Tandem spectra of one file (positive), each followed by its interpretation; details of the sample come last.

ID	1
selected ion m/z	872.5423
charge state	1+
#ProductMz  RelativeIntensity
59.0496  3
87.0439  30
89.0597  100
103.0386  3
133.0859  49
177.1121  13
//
[M+NH4]+ of C38H78O20, probably OCCOCCOCCOCCOCCOCCOCCOCCOCCOCCOCCOCCOCCOCCOCCOCCOCCOCCOCCO. Class: Organooxygen compounds. Observed at 205 s.
Ranked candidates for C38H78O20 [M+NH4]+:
- OCCOCCOCCOCCOCCOCCOCCOCCOCCOCCOCCOCCOCCOCCOCCOCCOCCOCCOCCO (73%)
- none of these (27%)
Peak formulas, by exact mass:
- m/z 87.0439 C4H7O2+
- m/z 89.0597 C4H9O2+ (*CCOCCO)
- m/z 177.1121 C8H17O4+ (*CCOCCOCCOCCO)

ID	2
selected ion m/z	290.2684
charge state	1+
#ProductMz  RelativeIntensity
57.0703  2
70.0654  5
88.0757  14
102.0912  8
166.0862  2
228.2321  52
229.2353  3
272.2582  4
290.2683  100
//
[M+H]+ of C16H35NO3; probably 2-[decyl-[2-(2-hydroxyethoxy)ethyl]amino]ethanol, CCCCCCCCCCN(CCO)CCOCCO or a near isomer. Observed at 261 s.
Ranked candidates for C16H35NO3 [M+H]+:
- 2-[decyl-[2-(2-hydroxyethoxy)ethyl]amino]ethanol, CCCCCCCCCCN(CCO)CCOCCO (72%)
- none of these (28%)
Peak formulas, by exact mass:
- m/z 70.0654 C4H8N+
- m/z 88.0757 C4H10NO+
- m/z 102.0912 C5H12NO+ (loss of C11H24O2)
- m/z 228.2321 C14H30NO+ (loss of C2H6O2)
- m/z 272.2582 C16H34NO2+ (loss of H2O)
- m/z 290.2683 C16H36NO3+ precursor

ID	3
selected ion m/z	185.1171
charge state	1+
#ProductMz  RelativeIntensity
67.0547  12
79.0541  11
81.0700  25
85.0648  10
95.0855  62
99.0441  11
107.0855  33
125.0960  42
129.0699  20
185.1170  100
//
Neutral losses: C2H4O2 to 125.0960. Low-mass fragments fit 125.0960 C8H13O+, 107.0855 C8H11+, 99.0441 C5H7O2+, 95.0855 C7H11+, 85.0648 C5H9O+, 81.0700 C6H9+, 79.0541 C6H7+, 67.0547 C5H7+. No formula scored well. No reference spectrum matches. Observed at 225 s.

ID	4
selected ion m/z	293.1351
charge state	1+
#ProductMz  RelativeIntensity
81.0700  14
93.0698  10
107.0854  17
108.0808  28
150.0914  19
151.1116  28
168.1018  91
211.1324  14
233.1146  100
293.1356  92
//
Tentative composition C14H22NaO5+. Observed at 265 s.
Peak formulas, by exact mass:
- m/z 81.0700 C6H9+
- m/z 93.0698 C7H9+
- m/z 107.0854 C8H11+ (loss of C6H11NaO5)
- m/z 151.1116 C10H15O+ (loss of C4H7NaO4)
- m/z 211.1324 C12H19O3+ (loss of C2H3NaO2)
- m/z 233.1146 C12H18NaO3+ (loss of C2H4O2)
- m/z 293.1356 C14H22NaO5+ precursor

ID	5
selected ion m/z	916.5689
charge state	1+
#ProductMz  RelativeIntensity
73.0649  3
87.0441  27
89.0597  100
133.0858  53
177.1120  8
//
[M+NH4]+ of C40H82O21, probably OCCOCCOCCOCCOCCOCCOCCOCCOCCOCCOCCOCCOCCOCCOCCOCCOCCOCCOCCOCCO. Class: Organooxygen compounds. Observed at 207 s.
Ranked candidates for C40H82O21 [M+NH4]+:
- OCCOCCOCCOCCOCCOCCOCCOCCOCCOCCOCCOCCOCCOCCOCCOCCOCCOCCOCCOCCO (77%)
- none of these (23%)
Peak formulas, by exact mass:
- m/z 87.0441 C4H7O2+
- m/z 89.0597 C4H9O2+ (*CCOCCO)
- m/z 177.1120 C8H17O4+ (*CCOCCOCCOCCO)

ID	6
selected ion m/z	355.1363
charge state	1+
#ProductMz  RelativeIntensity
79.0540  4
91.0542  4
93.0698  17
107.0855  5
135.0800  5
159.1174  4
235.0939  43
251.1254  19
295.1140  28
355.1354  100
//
Likely formula C15H24O8 ([M+Na]+, ion C15H24NaO8+). Observed at 243 s.
Peak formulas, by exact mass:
- m/z 79.0540 C6H7+
- m/z 91.0542 C7H7+
- m/z 93.0698 C7H9+
- m/z 107.0855 C8H11+
- m/z 135.0800 C9H11O+
- m/z 159.1174 C12H15+ (loss of C3H9NaO8)
- m/z 235.0939 C11H16NaO4+ (loss of C4H8O4)
- m/z 251.1254 C12H20NaO4+ (loss of C3H4O4)
- m/z 295.1140 C13H20NaO6+ (loss of C2H4O2)
- m/z 355.1354 C15H24NaO8+ precursor

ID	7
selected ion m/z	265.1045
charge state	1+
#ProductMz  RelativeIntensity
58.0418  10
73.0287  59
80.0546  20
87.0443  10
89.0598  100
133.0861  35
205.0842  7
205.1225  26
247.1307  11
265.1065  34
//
Tentative composition C12H18NaO5+. Observed at 214 s.
Peak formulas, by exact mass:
- m/z 73.0287 C3H5O2+ (loss of C9H13NaO3)
- m/z 87.0443 C4H7O2+ (loss of C8H11NaO3)
- m/z 89.0598 C4H9O2+ (loss of C8H9NaO3)
- m/z 205.0842 C10H14NaO3+ (loss of C2H4O2)
- m/z 265.1065 C12H18NaO5+ precursor

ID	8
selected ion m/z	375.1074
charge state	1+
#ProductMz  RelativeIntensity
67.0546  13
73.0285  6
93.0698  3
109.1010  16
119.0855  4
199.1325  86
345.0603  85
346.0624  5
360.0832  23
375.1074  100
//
Likely formula C19H18O8 ([M+H]+, ion C19H19O8+). Observed at 246 s.
Peak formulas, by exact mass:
- m/z 67.0546 C5H7+
- m/z 73.0285 C3H5O2+
- m/z 109.1010 C8H13+
- m/z 119.0855 C9H11+
- m/z 345.0603 C17H13O8+ (loss of C2H6)
- m/z 360.0832 C18H16O8+•
- m/z 375.1074 C19H19O8+ precursor

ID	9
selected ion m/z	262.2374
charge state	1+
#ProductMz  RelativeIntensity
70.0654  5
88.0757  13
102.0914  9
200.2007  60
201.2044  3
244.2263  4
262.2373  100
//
[M+H]+ of C14H31NO3, probably 2-[2-(2-hydroxyethoxy)ethyl-octylamino]ethanol, CCCCCCCCN(CCO)CCOCCO. Class: Organonitrogen compounds. Observed at 211 s.
Ranked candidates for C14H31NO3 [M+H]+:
- 2-[2-(2-hydroxyethoxy)ethyl-octylamino]ethanol, CCCCCCCCN(CCO)CCOCCO (70%)
- none of these (30%)
Peak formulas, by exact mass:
- m/z 70.0654 C4H8N+ (loss of C10H24O3)
- m/z 88.0757 C4H10NO+ (loss of C10H22O2)
- m/z 102.0914 C5H12NO+ (loss of C9H20O2)
- m/z 200.2007 C12H26NO+ (*CCN(CCO)CCCCCCCC)
- m/z 244.2263 C14H30NO2+ (loss of H2O)
- m/z 262.2373 C14H32NO3+ precursor

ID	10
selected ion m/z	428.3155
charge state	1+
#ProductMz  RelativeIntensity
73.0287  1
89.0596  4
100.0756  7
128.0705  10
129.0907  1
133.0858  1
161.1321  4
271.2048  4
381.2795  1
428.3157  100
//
Likely formula C27H41NO3 ([M+H]+, ion C27H42NO3+). Observed at 239 s.
Peak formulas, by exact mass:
- m/z 73.0287 C3H5O2+
- m/z 100.0756 C5H10NO+
- m/z 128.0705 C6H10NO2+
- m/z 129.0907 C7H13O2+
- m/z 161.1321 C12H17+
- m/z 271.2048 C19H27O+ (loss of C8H15NO2)
- m/z 381.2795 C26H37O2+ (loss of CH5NO)
- m/z 428.3157 C27H42NO3+ precursor

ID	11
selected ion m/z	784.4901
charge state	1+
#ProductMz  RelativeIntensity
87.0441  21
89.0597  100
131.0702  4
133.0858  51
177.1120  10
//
[M+NH4]+ of C34H70O18, probably HO-PEG17-OH, OCCOCCOCCOCCOCCOCCOCCOCCOCCOCCOCCOCCOCCOCCOCCOCCOCCO. Class: Organooxygen compounds. Observed at 198 s.
Ranked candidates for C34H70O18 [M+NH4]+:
- HO-PEG17-OH, OCCOCCOCCOCCOCCOCCOCCOCCOCCOCCOCCOCCOCCOCCOCCOCCOCCO (87%)
- none of these (13%)
Peak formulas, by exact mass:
- m/z 87.0441 C4H7O2+
- m/z 89.0597 C4H9O2+ (*CCOCCO)
- m/z 131.0702 C6H11O3+
- m/z 177.1120 C8H17O4+ (*CCOCCOCCOCCO)

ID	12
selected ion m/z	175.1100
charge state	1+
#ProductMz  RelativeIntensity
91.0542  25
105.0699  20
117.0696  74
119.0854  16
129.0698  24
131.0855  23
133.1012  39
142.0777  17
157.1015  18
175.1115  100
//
Low-mass fragments fit 131.0855 C10H11+, 129.0698 C10H9+, 119.0854 C9H11+, 117.0696 C9H9+, 105.0699 C8H9+, 91.0542 C7H7+. No formula scored well. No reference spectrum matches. Observed at 268 s.

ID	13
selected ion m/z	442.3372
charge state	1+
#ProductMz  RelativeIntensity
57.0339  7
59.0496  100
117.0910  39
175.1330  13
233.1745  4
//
[M+NH4]+ of C21H44O8, probably PPG (7), CC(O)COC(C)COC(C)COC(C)COC(C)COC(C)COC(C)CO. Class: Organooxygen compounds. Observed at 253 s.
Ranked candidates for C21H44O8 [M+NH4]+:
- PPG (7), CC(O)COC(C)COC(C)COC(C)COC(C)COC(C)COC(C)CO (86%)
- CC(O)COCC(C)OCC(C)OCC(C)OCC(C)OCC(C)OCC(C)O (3%)
- none of these (11%)
Peak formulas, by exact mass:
- m/z 57.0339 C3H5O+
- m/z 59.0496 C3H7O+
- m/z 117.0910 C6H13O2+
- m/z 175.1330 C9H19O3+
- m/z 233.1745 C12H25O4+

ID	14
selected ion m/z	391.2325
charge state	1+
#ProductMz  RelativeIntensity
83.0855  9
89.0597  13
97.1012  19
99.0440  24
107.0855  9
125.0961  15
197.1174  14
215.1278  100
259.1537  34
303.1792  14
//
Likely formula C19H34O8 ([M+H]+, ion C19H35O8+). Observed at 231 s.
Ranked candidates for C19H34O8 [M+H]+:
- O=C1CCCCCCCC(=O)OCCOCCOCCOCCOCCO1 (in silico) (19%)
- none of these (81%)
Peak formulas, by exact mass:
- m/z 83.0855 C6H11+
- m/z 89.0597 C4H9O2+
- m/z 97.1012 C7H13+
- m/z 99.0440 C5H7O2+
- m/z 107.0855 C8H11+
- m/z 125.0961 C8H13O+
- m/z 197.1174 C11H17O3+ (loss of C8H18O5)
- m/z 215.1278 C11H19O4+ (loss of C8H16O4)
- m/z 259.1537 C13H23O5+ (loss of C6H12O3)
- m/z 303.1792 C15H27O6+ (loss of C4H8O2)

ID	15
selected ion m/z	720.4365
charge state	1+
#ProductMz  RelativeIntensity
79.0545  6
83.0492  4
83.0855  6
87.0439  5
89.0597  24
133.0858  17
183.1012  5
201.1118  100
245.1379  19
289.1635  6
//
Likely formula C32H62O16 ([M+NH4]+, ion C32H66NO16+). Observed at 237 s.
Ranked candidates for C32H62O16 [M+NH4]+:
- O=C(CCCCCCC(=O)OCCOCCOCCOCCOCCOCCO)OCCOCCOCCOCCOCCOCCO (in silico) (8%)
- O=C(O)CCCCCCC(=O)OCCOCCOCCOCCOCCOCCOCCOCCOCCOCCOCCOCCO (in silico) (8%)
- none of these (84%)
Peak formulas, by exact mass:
- m/z 79.0545 C6H7+
- m/z 83.0492 C5H7O+
- m/z 83.0855 C6H11+
- m/z 87.0439 C4H7O2+
- m/z 89.0597 C4H9O2+
- m/z 183.1012 C10H15O3+
- m/z 201.1118 C10H17O4+
- m/z 245.1379 C12H21O5+
- m/z 289.1635 C14H25O6+

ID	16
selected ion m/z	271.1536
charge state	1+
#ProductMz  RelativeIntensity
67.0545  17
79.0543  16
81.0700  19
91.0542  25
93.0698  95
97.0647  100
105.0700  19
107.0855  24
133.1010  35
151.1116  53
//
Likely formula C14H22O5 ([M+H]+, ion C14H23O5+). Observed at 253 s.
Peak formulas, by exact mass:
- m/z 67.0545 C5H7+
- m/z 79.0543 C6H7+ (loss of C8H16O5)
- m/z 81.0700 C6H9+ (loss of C8H14O5)
- m/z 91.0542 C7H7+ (loss of C7H16O5)
- m/z 93.0698 C7H9+ (loss of C7H14O5)
- m/z 97.0647 C6H9O+ (loss of C8H14O4)
- m/z 105.0700 C8H9+ (loss of C6H14O5)
- m/z 107.0855 C8H11+ (loss of C6H12O5)
- m/z 151.1116 C10H15O+ (loss of C4H8O4)

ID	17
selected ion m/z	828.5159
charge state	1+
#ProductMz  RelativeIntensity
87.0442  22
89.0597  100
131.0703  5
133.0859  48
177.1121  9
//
[M+NH4]+ of C36H74O19, probably OCCOCCOCCOCCOCCOCCOCCOCCOCCOCCOCCOCCOCCOCCOCCOCCOCCOCCO. Class: Organooxygen compounds. Observed at 202 s.
Ranked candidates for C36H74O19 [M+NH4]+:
- OCCOCCOCCOCCOCCOCCOCCOCCOCCOCCOCCOCCOCCOCCOCCOCCOCCOCCO (70%)
- none of these (30%)
Peak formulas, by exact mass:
- m/z 87.0442 C4H7O2+
- m/z 89.0597 C4H9O2+ (*CCOCCO)
- m/z 131.0703 C6H11O3+
- m/z 177.1121 C8H17O4+ (*CCOCCOCCOCCO)

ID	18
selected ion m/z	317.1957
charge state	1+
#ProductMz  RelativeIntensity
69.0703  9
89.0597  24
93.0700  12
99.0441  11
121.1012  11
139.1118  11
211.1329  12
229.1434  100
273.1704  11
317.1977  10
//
Candidate ion formulas, none certain: C16H29O6+ (80% of fragment height). The first would be C16H28O6 as [M+H]+. Under C16H29O6+: main product ions: 273.1704 C14H25O5+, 229.1434 C12H21O4+, 211.1329 C12H19O3+, 139.1118 C9H15O+, 121.1012 C9H13+, 99.0441 C5H7O2+, 93.0700 C7H9+, 89.0597 C4H9O2+, 69.0703 C5H9+. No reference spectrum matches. Observed at 242 s.

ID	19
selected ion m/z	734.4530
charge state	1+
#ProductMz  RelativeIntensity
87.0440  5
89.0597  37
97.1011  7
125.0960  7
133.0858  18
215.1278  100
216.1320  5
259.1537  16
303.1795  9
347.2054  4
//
Likely formula C33H64O16 ([M+NH4]+, ion C33H68NO16+). Observed at 252 s.
Peak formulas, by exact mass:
- m/z 87.0440 C4H7O2+
- m/z 89.0597 C4H9O2+
- m/z 97.1011 C7H13+
- m/z 125.0960 C8H13O+
- m/z 215.1278 C11H19O4+
- m/z 259.1537 C13H23O5+
- m/z 303.1795 C15H27O6+
- m/z 347.2054 C17H31O7+

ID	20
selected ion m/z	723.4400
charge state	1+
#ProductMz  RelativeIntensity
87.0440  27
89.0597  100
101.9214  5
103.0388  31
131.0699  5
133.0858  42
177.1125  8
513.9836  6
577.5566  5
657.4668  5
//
Tentatively HO-PEG16-OH, OCCOCCOCCOCCOCCOCCOCCOCCOCCOCCOCCOCCOCCOCCOCCOCCO (C32H66O17, [M+H]+). Class: Organooxygen compounds. Observed at 196 s.
Ranked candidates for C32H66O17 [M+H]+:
- HO-PEG16-OH, OCCOCCOCCOCCOCCOCCOCCOCCOCCOCCOCCOCCOCCOCCOCCOCCO (61%)
- none of these (39%)
Peak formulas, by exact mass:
- m/z 87.0440 C4H7O2+
- m/z 89.0597 C4H9O2+
- m/z 103.0388 C4H7O3+
- m/z 131.0699 C6H11O3+
- m/z 177.1125 C8H17O4+

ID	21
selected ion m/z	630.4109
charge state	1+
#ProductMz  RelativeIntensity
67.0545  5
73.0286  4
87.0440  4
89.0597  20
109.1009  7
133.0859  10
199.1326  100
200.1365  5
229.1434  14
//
Low-mass fragments fit 109.1009 C8H13+, 89.0597 C4H9O2+. Candidate ion formulas, none certain: C35H56N3O7+ (94% of fragment height); C33H61NO8P+ (94% of fragment height). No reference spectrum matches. Observed at 263 s.

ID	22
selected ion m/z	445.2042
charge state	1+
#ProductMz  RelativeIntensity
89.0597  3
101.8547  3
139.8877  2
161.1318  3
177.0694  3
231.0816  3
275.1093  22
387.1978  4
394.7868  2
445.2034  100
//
Low-mass fragments fit 161.1318 C12H17+, 89.0597 C4H9O2+. Candidate ion formulas, none certain: C19H34NaO10+ (52% of fragment height); C25H33O5S+ (52% of fragment height). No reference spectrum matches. Observed at 235 s.

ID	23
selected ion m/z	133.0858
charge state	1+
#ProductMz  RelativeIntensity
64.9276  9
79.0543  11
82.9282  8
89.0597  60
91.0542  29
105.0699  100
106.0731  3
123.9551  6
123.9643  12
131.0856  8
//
Tentative composition C6H13O3+. Possibly formed in the source. Observed at 226 s.

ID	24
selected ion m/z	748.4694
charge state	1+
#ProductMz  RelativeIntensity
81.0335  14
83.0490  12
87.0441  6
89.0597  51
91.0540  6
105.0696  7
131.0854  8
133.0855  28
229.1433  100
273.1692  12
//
Likely formula C34H66O16 ([M+NH4]+, ion C34H70NO16+). Observed at 267 s.
Ranked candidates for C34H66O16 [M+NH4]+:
- O=C(O)CCCCCCCCC(=O)OCCOCCOCCOCCOCCOCCOCCOCCOCCOCCOCCOCCO (in silico) (8%)
- O=C(CCCCCCCCC(=O)OCCOCCOCCOCCOCCOCCO)OCCOCCOCCOCCOCCOCCO (in silico) (4%)
- none of these (88%)
Peak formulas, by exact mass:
- m/z 81.0335 C5H5O+
- m/z 83.0490 C5H7O+
- m/z 87.0441 C4H7O2+
- m/z 89.0597 C4H9O2+
- m/z 91.0540 C7H7+
- m/z 105.0696 C8H9+
- m/z 131.0854 C10H11+
- m/z 229.1433 C12H21O4+
- m/z 273.1692 C14H25O5+

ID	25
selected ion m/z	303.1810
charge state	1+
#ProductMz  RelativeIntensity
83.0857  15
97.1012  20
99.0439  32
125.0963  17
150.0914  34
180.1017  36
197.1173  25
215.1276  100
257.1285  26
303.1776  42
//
Tentative composition C15H27O6+. Observed at 221 s.
Ranked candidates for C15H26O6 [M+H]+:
- O=C1CCCCCCCC(=O)OCCOCCOCCO1 (in silico) (17%)
- none of these (83%)
Peak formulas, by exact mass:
- m/z 83.0857 C6H11+
- m/z 97.1012 C7H13+
- m/z 99.0439 C5H7O2+
- m/z 125.0963 C8H13O+ (loss of C7H14O5)
- m/z 197.1173 C11H17O3+ (loss of C4H10O3)
- m/z 215.1276 C11H19O4+ (loss of C4H8O2)
- m/z 303.1776 C15H27O6+ precursor

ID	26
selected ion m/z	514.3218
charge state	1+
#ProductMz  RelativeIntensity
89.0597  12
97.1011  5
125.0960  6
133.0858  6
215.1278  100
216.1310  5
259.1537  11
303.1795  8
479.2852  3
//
Likely formula C23H44O11 ([M+NH4]+, ion C23H48NO11+). Observed at 238 s.
Ranked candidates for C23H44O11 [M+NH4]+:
- O=C(O)CCCCCCCC(=O)OCCOCCOCCOCCOCCOCCOCCO (in silico) (15%)
- O=C(CCCCCCCC(=O)OCCOCCOCCOCCO)OCCOCCOCCO (in silico) (7%)
- none of these (78%)
Peak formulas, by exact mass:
- m/z 89.0597 C4H9O2+
- m/z 97.1011 C7H13+
- m/z 125.0960 C8H13O+
- m/z 215.1278 C11H19O4+
- m/z 259.1537 C13H23O5+

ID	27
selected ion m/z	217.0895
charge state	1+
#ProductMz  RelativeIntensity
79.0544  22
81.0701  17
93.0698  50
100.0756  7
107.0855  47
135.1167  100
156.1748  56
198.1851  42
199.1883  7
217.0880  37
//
Low-mass fragments fit 135.1167 C10H15+, 107.0855 C8H11+, 93.0698 C7H9+, 81.0701 C6H9+, 79.0544 C6H7+. No formula scored well. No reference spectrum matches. Observed at 209 s.

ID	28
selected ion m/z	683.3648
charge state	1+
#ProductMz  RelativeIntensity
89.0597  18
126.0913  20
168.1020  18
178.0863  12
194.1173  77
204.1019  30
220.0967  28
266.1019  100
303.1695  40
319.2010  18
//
Low-mass fragments fit 168.1020 C9H14NO2+, 126.0913 C7H12NO+, 89.0597 C4H9O2+. No formula scored well. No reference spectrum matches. Observed at 259 s.

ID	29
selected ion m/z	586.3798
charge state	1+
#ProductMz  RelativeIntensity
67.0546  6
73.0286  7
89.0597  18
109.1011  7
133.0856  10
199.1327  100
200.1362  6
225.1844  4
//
Likely formula C27H52O12 ([M+NH4]+, ion C27H56NO12+). Observed at 256 s.
Peak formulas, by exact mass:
- m/z 67.0546 C5H7+
- m/z 73.0286 C3H5O2+
- m/z 89.0597 C4H9O2+
- m/z 109.1011 C8H13+
- m/z 199.1327 C11H19O3+

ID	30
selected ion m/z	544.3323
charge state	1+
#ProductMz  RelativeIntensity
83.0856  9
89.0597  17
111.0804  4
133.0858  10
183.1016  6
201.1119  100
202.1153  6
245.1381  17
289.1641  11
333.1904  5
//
Tentatively O=C(CCCCCCC(=O)OCCOCCOCCOCCO)OCCOCCOCCOCCO (C24H46O12, [M+NH4]+). Class: Fatty Acyls. Observed at 225 s.
Ranked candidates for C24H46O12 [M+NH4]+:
- O=C(CCCCCCC(=O)OCCOCCOCCOCCO)OCCOCCOCCOCCO (62%)
- none of these (38%)
Peak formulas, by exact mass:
- m/z 83.0856 C6H11+
- m/z 89.0597 C4H9O2+
- m/z 111.0804 C7H11O+
- m/z 183.1016 C10H15O3+
- m/z 201.1119 C10H17O4+
- m/z 245.1381 C12H21O5+
- m/z 289.1641 C14H25O6+

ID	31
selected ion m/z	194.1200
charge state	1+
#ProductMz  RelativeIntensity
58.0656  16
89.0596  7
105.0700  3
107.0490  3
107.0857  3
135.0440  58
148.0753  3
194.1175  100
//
Likely formula C11H15NO2 ([M+H]+, ion C11H16NO2+). Observed at 209 s.
Ranked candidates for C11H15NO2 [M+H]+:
- Butyl 4-aminobenzoate, CCCCOC(=O)c1ccc(N)cc1 (20%)
- pentyl pyridine-4-carboxylate, CCCCCOC(=O)c1ccncc1 (4%)
- none of these (76%)
Peak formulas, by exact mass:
- m/z 58.0656 C3H8N+ (loss of C8H8O2)
- m/z 105.0700 C8H9+ (loss of C3H7NO2)
- m/z 107.0490 C7H7O+ (loss of C4H9NO)
- m/z 107.0857 C8H11+ (loss of C3H5NO2)
- m/z 135.0440 C8H7O2+ (loss of C3H9N)
- m/z 148.0753 C9H10NO+ (loss of C2H6O)
- m/z 194.1175 C11H16NO2+ precursor

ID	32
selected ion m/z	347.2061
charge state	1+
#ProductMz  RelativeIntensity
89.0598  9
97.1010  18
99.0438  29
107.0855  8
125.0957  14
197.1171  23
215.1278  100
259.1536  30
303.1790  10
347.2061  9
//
Likely formula C17H30O7 ([M+H]+, ion C17H31O7+). Observed at 227 s.
Ranked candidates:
- 1,4,7,10,13-pentaoxacyclodocosane-14,22-dione, O=C1CCCCCCCC(=O)OCCOCCOCCOCCO1 as [M+H]+ (48%)
- bis[2-(2-hydroxyethoxy)ethyl] nonanedioate, O=C(CCCCCCCC(=O)OCCOCCO)OCCOCCO as [M+H-H2O]+ (10%)
- none of these (42%)
Peak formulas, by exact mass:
- m/z 89.0598 C4H9O2+
- m/z 97.1010 C7H13+
- m/z 99.0438 C5H7O2+
- m/z 107.0855 C8H11+
- m/z 125.0957 C8H13O+
- m/z 197.1171 C11H17O3+ (loss of C6H14O4)
- m/z 215.1278 C11H19O4+ (loss of C6H12O3)
- m/z 259.1536 C13H23O5+ (loss of C4H8O2)
- m/z 303.1790 C15H27O6+ (loss of C2H4O)
- m/z 347.2061 C17H31O7+ precursor

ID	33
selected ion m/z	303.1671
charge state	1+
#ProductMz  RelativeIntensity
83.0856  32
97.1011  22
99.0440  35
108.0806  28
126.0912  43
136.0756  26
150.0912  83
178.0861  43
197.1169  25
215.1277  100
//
Low-mass fragments fit 150.0912 C9H12NO+, 136.0756 C8H10NO+, 126.0912 C7H12NO+, 108.0806 C7H10N+, 99.0440 C5H7O2+, 97.1011 C7H13+, 83.0856 C6H11+. No formula scored well. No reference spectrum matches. Observed at 219 s.

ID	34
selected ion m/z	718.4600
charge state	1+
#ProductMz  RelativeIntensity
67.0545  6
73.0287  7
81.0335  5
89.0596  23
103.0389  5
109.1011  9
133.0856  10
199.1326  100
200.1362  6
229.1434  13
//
Likely formula C33H64O15 ([M+NH4]+, ion C33H68NO15+). Observed at 267 s.
Peak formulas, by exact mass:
- m/z 67.0545 C5H7+
- m/z 73.0287 C3H5O2+
- m/z 81.0335 C5H5O+
- m/z 89.0596 C4H9O2+
- m/z 103.0389 C4H7O3+
- m/z 109.1011 C8H13+
- m/z 199.1326 C11H19O3+
- m/z 229.1434 C12H21O4+

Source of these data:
Species: Homo sapiens
Mass spectrometer: Q Exactive
Material: stool
Treatment: baseline (normal sleep)
Time: visit 2
Method: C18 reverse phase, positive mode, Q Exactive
Extract: ethanol-water (9:1)
Data set: ONR Primary - Stool
Repository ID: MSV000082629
